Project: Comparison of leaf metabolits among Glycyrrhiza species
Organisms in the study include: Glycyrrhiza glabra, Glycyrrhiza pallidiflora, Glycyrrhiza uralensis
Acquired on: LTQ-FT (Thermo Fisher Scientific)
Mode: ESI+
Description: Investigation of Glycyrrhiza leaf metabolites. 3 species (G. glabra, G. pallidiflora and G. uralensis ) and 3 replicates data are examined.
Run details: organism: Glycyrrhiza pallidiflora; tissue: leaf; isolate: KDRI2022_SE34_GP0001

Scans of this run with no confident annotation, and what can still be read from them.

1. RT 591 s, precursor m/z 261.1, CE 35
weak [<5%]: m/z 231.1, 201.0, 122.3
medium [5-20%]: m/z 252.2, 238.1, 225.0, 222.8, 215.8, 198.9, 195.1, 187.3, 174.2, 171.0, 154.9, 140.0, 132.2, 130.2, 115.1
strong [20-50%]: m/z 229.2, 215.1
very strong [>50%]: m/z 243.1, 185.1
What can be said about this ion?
Best ion formula, uncertain: C9H18NaO7+. This spectrum alone may not be enough to confirm it.

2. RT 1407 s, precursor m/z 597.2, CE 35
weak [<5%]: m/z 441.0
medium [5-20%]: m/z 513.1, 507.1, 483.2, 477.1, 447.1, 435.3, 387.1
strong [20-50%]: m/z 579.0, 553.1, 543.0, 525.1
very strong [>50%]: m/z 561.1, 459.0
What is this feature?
Best ion formula, uncertain: C27H33O15+. This spectrum alone may not be enough to confirm it.

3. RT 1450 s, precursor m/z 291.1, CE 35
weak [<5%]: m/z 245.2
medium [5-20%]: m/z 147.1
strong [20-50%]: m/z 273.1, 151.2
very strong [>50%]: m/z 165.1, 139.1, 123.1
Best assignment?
Best ion formula, uncertain: C15H15O6+. This spectrum alone may not be enough to confirm it.

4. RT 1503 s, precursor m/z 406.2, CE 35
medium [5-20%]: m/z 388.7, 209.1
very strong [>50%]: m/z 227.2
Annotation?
Best ion formula, uncertain: C18H32NO9+. This spectrum alone may not be enough to confirm it. (p = 0.54)

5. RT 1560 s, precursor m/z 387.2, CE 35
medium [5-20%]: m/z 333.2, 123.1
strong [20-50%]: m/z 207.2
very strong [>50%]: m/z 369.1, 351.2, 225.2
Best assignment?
Best ion formula, uncertain: C19H31O8+. This spectrum alone may not be enough to confirm it.

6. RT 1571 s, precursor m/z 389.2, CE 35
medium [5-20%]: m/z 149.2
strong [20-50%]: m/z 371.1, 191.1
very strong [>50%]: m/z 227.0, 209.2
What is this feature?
Best ion formula, uncertain: C19H33O8+. This spectrum alone may not be enough to confirm it.

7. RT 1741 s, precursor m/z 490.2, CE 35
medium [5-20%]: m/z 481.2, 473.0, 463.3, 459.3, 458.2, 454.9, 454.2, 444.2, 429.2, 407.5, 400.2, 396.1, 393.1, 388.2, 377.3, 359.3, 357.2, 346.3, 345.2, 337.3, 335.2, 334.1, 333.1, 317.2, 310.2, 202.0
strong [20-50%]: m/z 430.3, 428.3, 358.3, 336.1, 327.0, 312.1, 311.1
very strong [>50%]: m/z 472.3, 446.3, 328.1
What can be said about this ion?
Best ion formula, uncertain: C23H32N5O7+. This spectrum alone may not be enough to confirm it.

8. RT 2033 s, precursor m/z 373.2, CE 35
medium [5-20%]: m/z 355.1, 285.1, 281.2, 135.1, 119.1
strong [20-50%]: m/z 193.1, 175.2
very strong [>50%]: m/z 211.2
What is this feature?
Best ion formula, uncertain: C19H33O7+. This spectrum alone may not be enough to confirm it.

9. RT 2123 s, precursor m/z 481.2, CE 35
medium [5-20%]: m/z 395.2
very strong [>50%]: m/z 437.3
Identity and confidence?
Best ion formula, uncertain: C22H34NaO10+. This spectrum alone may not be enough to confirm it.

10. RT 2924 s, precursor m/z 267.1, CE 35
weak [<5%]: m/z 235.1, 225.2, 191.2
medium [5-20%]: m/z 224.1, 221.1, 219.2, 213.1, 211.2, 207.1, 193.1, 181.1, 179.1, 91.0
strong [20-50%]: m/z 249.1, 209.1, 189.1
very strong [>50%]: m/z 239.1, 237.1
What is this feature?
Best ion formula, uncertain: C17H15O3+. This spectrum alone may not be enough to confirm it.
